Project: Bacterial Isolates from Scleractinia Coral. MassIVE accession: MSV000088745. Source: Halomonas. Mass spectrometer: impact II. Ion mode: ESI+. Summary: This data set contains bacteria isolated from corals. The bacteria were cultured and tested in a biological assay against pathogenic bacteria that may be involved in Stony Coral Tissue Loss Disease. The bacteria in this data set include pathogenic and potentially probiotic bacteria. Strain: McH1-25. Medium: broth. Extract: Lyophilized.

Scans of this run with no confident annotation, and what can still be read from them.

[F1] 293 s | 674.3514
70.065 : 19 <C4H8N+>
130.049 : 3
143.118 : 4 <C7H15N2O+>
147.076 : 21 <C5H11N2O3+>
171.113 : 4
227.102 : 6
233.128 : 20 <C13H17N2O2+>
244.129 : 100
261.124 : 7 <C14H17N2O3+>
268.165 : 2
407.193 : 2
504.245 : 13
674.350 : 27 <C32H48N7O9+ (precursor)>
Call: [M+H]+ of C32H47N7O9; a weak lead is CC(N)C(=O)NC(C(=O)N1CCCC1C(=O)NC(Cc1ccc(O)cc1)C(=O)N1CCCC1C(=O)NC(CCC(N)=O)C(=O)O)C(C)C or something close to it. Likely class: Carboxylic acids and derivatives.
Candidates for C32H47N7O9 [M+H]+, with the chance of each: CC(N)C(=O)NC(C(=O)N1CCCC1C(=O)NC(Cc1ccc(O)cc1)C(=O)N1CCCC1C(=O)NC(CCC(N)=O)C(=O)O)C(C)C (0.56); none of these (0.44)

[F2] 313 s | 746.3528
70.065 : 20 <C4H8N+>
147.112 : 10 <C6H15N2O2+>
217.133 : 60 <C13H17N2O+>
226.156 : 13
244.165 : 80 <C11H22N3O3+>
259.075 : 20
292.130 : 7
356.127 : 4
682.357 : 5
746.354 : 100 <C35H52N7O9S+ (precursor)>
Call: Ion C35H52N7O9S+, likely [M+H]+ of C35H51N7O9S; structure open. Likely class: Polypeptides.
Candidates for C35H51N7O9S [M+H]+, with the chance of each: CS(=O)CCC(NC(=O)C1CCC(=O)N1)C(=O)N1CCCC1C(=O)NC(Cc1ccccc1)C(=O)N1CCCC1C(=O)NC(CCCCN)C(=O)O (in silico) (0.20); none of these (0.80)

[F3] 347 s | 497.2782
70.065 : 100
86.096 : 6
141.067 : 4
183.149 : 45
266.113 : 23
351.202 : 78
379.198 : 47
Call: Low-mass fragments fit 86.096 C5H12N+, 70.065 C4H8N+. Commonly read as 70.065 (proline immonium), though other structures fit.

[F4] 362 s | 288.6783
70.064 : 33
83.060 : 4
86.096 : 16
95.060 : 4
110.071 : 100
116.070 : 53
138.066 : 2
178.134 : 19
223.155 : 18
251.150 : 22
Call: Low-mass fragments fit 86.096 C5H12N+, 70.064 C4H8N+. Commonly read as 86.096 (leucine or isoleucine immonium), 70.064 (proline immonium), though other structures fit.

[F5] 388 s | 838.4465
70.065 : 7 <C4H8N+>
183.149 : 18 <C10H19N2O+>
211.143 : 4 <C11H19N2O2+>
217.133 : 11 <C13H17N2O+>
230.113 : 48
245.128 : 14 <C14H17N2O2+>
252.134 : 19 <C12H18N3O3+>
337.223 : 67 <C17H29N4O3+>
365.218 : 52
512.286 : 3
594.323 : 13
838.443 : 100 <C41H60N9O10+ (precursor)>
Call: Ion C41H60N9O10+, likely [M+H]+ of C41H59N9O10; structure open.
Candidates for C41H59N9O10 [M+H]+, with the chance of each: CCC(C)C(NC(=O)C1CCCN1C(=O)CNC(=O)C1CCCN1C(=O)C(Cc1ccccc1)NC(=O)C1CCCN1)C(=O)N1CCCC1C(=O)NC(CC(N)=O)C(=O)O (0.43); CC(C)CC(NC(=O)C1CCCN1C(=O)CNC(=O)C1CCCN1C(=O)C(Cc1ccccc1)NC(=O)C1CCCN1)C(=O)N1CCCC1C(=O)NC(CC(N)=O)C(=O)O (in silico) (0.03); none of these (0.54)

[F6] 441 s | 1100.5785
70.065 : 2 <C4H8N+>
183.149 : 2 <C10H19N2O+>
217.133 : 6 <C13H17N2O+>
230.113 : 17
245.128 : 8 <C14H17N2O2+>
337.223 : 20
360.191 : 8
365.217 : 42
440.250 : 4
507.261 : 2
594.324 : 43
609.339 : 7
838.444 : 8
1100.577 : 100 <C55H78N11O13+ (precursor)>
Call: Composition C55H78N11O13+; not identified further. Likely class: Carboxylic acids and derivatives.

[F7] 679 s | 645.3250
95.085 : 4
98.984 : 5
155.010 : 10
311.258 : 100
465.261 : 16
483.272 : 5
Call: Neutral losses: C6H12O6 to 465.261. Candidate ion formulas, none certain: C28H54O14P+ (100% of fragment height); C33H50NaO11+ (100% of fragment height).

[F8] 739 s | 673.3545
81.070 : 3
95.085 : 4
98.984 : 7 <H4O4P+>
155.010 : 13 <C3H8O5P+>
339.289 : 100 <C21H39O3+>
475.283 : 9
493.292 : 18 <C24H46O8P+>
511.302 : 5 <C24H48O9P+>
Call: Tentative composition C30H58O14P+.

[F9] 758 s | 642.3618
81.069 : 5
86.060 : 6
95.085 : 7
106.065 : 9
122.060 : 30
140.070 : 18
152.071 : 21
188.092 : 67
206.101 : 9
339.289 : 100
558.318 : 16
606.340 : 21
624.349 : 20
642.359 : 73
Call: Neutral losses: H2O to 624.349, 2 H2O to 606.340. Candidate ion formulas, none certain: C29H57NO12P+ (100% of fragment height); C36H52NO9+ (100% of fragment height). Top candidate: [M+H]+ of C29H56NO12P. Under C29H57NO12P+: peaks explained: 624.349 C29H55NO11P+, 606.340 C29H53NO10P+, 558.318 C28H49NO8P+, 339.289 C21H39O3+, 206.101 C8H16NO5+, 188.092 C8H14NO4+, 152.071 C8H10NO2+, 140.070 C7H10NO2+, 122.060 C7H8NO+, 106.065 C7H8N+, 95.085 C7H11+, 86.060 C4H8NO+, 81.069 C6H9+.

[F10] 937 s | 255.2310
69.069 : 28 <C5H9+>
83.085 : 52 <C6H11+>
88.075 : 25
95.085 : 53 <C7H11+>
97.100 : 45 <C7H13+>
111.080 : 31 <C7H11O+>
121.100 : 38 <C9H13+>
135.116 : 52 <C10H15+>
149.132 : 43
167.142 : 24 <C11H19O+ loss of C5H12O>
181.158 : 24 <C12H21O+ loss of C4H10O>
219.209 : 100 <C16H27+ loss of 2 H2O>
237.221 : 62 <C16H29O+ loss of H2O>
Call: Ion C16H31O2+, likely [M+H]+ of C16H30O2; structure open.
Candidates for C16H30O2 [M+H]+, with the chance of each: 5-hexadecanolide, CCCCCCCCCCCC1CCCC(=O)O1 (0.22); 8-nonyloxocan-2-one, CCCCCCCCCC1CCCCCC(=O)O1 (0.04); 5-Dodecyldihydro-2(3H)-furanone, CCCCCCCCCCCCC1CCC(=O)O1 (0.03); none of these (0.71)

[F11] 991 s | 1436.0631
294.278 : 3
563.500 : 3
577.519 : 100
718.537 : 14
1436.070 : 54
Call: Composition C78H153N2O16P2+; not identified further. Another ion of the same compound would help confirm this. Much of the strong signal is not assigned to this ion.

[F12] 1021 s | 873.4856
81.070 : 9 <C6H9+>
95.085 : 13 <C7H11+>
109.100 : 6 <C8H13+>
121.101 : 11 <C9H13+>
135.116 : 11 <C10H15+>
149.132 : 6 <C11H17+>
237.221 : 23 <C16H29O+>
311.257 : 21 <C19H35O3+>
547.471 : 100
873.488 : 5 <C41H79O15P2+ (precursor)>
Call: Ion C41H79O15P2+, likely [M+H]+ of C41H78O15P2; structure open.
Candidates for C41H78O15P2 [M+H]+, with the chance of each: CCCCCCC=CCCCCCCCC(=O)OCC(COP(=O)(O)OCC(O)COP(=O)(O)OCC(O)CO)OC(=O)CCCCCCCC=CCCCCCC (in silico) (0.21); none of these (0.79)

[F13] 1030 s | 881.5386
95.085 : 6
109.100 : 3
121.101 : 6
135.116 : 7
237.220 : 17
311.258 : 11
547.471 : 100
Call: Low-mass fragments fit 135.116 C10H15+, 121.101 C9H13+, 95.085 C7H11+.

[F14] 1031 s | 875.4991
69.070 : 3
83.085 : 7 <C6H11+>
95.085 : 11 <C7H11+>
109.101 : 10 <C8H13+>
121.101 : 7 <C9H13+>
135.116 : 7 <C10H15+>
219.210 : 6 <C16H27+>
237.221 : 13 <C16H29O+>
239.236 : 9 <C16H31O+>
311.258 : 12 <C19H35O3+>
547.471 : 15
549.487 : 100
Call: [M+H]+ of C41H80O15P2; a weak lead is CCCCCCC=CCCCCCCCC(=O)OC(COC(=O)CCCCCCCCCCCCCCC)COP(=O)(O)OCC(O)COP(=O)(O)OCC(O)CO or something close to it. Likely class: Glycerophospholipids.
Candidates for C41H80O15P2 [M+H]+, with the chance of each: CCCCCCC=CCCCCCCCC(=O)OC(COC(=O)CCCCCCCCCCCCCCC)COP(=O)(O)OCC(O)COP(=O)(O)OCC(O)CO (0.69); none of these (0.31)

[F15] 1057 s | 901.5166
69.070 : 3
81.069 : 10 <C6H9+>
95.085 : 14 <C7H11+>
109.101 : 8 <C8H13+>
121.101 : 11 <C9H13+>
135.116 : 9 <C10H15+>
149.133 : 6 <C11H17+>
155.010 : 3
237.220 : 12 <C16H29O+>
265.252 : 10 <C18H33O+>
311.259 : 10
575.503 : 100
901.523 : 6 <C43H83O15P2+ (precursor)>
Call: Tentative composition C43H83O15P2+. A better scan would help confirm this.
Candidates for C43H82O15P2 [M+H]+, with the chance of each: CCCCCCC=CCCCCCCCC(=O)OCC(O)COP(=O)(O)OCC(O)COP(=O)(O)OCC(O)COC(=O)CCCCCCCC=CCCCCCCCC (0.17); none of these (0.83)

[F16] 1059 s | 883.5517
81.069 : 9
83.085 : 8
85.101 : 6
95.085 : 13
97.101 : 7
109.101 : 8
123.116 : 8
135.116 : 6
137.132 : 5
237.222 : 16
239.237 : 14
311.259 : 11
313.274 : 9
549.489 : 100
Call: Low-mass fragments fit 137.132 C10H17+, 135.116 C10H15+, 123.116 C9H15+, 109.101 C8H13+, 97.101 C7H13+, 95.085 C7H11+, 85.101 C6H13+, 83.085 C6H11+, 81.069 C6H9+.

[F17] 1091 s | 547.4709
69.069 : 10 <C5H9+>
81.069 : 28 <C6H9+>
95.085 : 28 <C7H11+>
107.085 : 13 <C8H11+>
121.100 : 21 <C9H13+>
135.117 : 17 <C10H15+>
149.132 : 5 <C11H17+>
547.472 : 100 <C35H63O4+ (precursor)>
Call: Ion C35H63O4+, likely [M+H-H2O]+ of C35H64O5; structure open. Likely class: Glycerolipids. A better scan would help confirm this.

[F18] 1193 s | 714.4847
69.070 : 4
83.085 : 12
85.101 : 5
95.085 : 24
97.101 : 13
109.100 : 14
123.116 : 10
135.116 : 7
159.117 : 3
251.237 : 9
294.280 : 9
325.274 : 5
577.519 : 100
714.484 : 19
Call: Low-mass fragments fit 135.116 C10H15+, 123.116 C9H15+, 109.100 C8H13+, 97.101 C7H13+, 95.085 C7H11+, 83.085 C6H11+. Candidate ion formulas, none certain: C42H69NO6P+ (95% of fragment height).

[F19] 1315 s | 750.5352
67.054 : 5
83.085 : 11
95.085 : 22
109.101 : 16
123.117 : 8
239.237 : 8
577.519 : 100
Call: Low-mass fragments fit 123.117 C9H15+, 109.101 C8H13+, 95.085 C7H11+, 83.085 C6H11+. Candidate ion formulas, none certain: C39H76NO12+ (90% of fragment height).
